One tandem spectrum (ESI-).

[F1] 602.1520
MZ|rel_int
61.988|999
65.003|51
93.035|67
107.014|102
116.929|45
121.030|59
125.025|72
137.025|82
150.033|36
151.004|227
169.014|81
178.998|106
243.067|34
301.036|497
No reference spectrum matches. Ranked ion formulas (unconfirmed): C28H28NO14- (94% of fragment height). Assuming C28H28NO14-: fragments: 301.036 C15H9O7-, 169.014 C7H5O5-, 137.025 C7H5O3-, 125.025 C6H5O3-, 121.030 C7H5O2-, 93.035 C6H5O-, 65.003 C4HO-. Energy setting: 27.5.

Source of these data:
Source given for the study: Callistemon rigidus
Instrument: Q Exactive
Dataset: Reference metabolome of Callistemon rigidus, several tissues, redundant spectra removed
